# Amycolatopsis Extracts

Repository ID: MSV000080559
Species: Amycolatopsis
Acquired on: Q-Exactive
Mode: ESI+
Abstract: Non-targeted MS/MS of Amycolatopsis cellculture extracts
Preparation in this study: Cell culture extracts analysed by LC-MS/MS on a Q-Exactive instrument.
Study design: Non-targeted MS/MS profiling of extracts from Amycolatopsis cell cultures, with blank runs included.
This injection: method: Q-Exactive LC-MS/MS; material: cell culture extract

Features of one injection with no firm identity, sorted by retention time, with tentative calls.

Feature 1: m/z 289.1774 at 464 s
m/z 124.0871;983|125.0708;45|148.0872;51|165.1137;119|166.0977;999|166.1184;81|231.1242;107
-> Likely formula C14H20N6O ([M+H]+, ion C14H21N6O+). A better scan would help confirm this. Confidence 0.86.
Annotated peaks: 231.1242: C12H15N4O+ (loss of C2H6N2) | 166.0977: C8H12N3O+ (loss of C6H9N3) | 165.1137: C8H13N4+ (loss of C6H8N2O) | 148.0872: C8H10N3+ (loss of C6H11N3O) | 125.0708: C6H9N2O+ (loss of C8H12N4) | 124.0871: C6H10N3+ (loss of C8H11N3O)

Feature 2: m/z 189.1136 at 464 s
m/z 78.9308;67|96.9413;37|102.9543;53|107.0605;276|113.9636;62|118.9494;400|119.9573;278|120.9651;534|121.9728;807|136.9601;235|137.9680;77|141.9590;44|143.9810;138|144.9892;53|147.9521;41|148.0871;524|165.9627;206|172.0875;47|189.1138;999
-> Likely inorganic or metal-containing ion. Confidence 0.80.

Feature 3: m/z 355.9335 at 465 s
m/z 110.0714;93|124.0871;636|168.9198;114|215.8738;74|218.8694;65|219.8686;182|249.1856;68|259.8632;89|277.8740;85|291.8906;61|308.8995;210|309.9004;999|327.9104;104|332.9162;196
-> Likely inorganic or metal-containing ion. Confidence 0.80.

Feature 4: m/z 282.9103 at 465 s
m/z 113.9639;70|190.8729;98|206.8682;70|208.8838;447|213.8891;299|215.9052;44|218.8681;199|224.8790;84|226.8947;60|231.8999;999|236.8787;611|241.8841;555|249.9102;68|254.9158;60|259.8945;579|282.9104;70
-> Likely inorganic or metal-containing ion. Confidence 0.80.

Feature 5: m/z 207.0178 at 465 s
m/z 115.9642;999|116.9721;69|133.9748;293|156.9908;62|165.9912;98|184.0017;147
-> Likely inorganic or metal-containing ion. A better scan would help confirm this. Confidence 0.78.

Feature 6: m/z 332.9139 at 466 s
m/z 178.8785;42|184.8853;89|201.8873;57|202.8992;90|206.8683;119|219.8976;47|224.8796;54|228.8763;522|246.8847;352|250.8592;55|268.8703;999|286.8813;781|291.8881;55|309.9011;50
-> Likely inorganic or metal-containing ion. Confidence 0.80.

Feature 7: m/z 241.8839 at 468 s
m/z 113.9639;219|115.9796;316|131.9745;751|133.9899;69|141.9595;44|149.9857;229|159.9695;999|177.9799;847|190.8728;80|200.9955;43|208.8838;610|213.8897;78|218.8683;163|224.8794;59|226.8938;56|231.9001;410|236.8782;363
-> Likely inorganic or metal-containing ion. Confidence 0.80.

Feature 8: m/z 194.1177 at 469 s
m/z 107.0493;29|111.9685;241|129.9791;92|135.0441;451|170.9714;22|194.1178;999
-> [M]+ of C11H16NO2; best candidate, uncertain: (4-carboxyphenyl)methyl-trimethylazanium, C[N+](C)(C)Cc1ccc(C(=O)O)cc1. A better scan would help confirm this. Confidence 0.53.
Ranked candidates for C11H16NO2 [M]+: (4-carboxyphenyl)methyl-trimethylazanium, C[N+](C)(C)Cc1ccc(C(=O)O)cc1: 0.53 | (3-carboxyphenyl)methyl-trimethylazanium, C[N+](C)(C)Cc1cccc(C(=O)O)c1: 0.06 | other: 0.41
Annotated peaks: 194.1178: C11H16NO2+ precursor | 135.0441: C8H7O2+ (loss of C3H9N) | 107.0493: C7H7O+ (loss of C4H9NO)
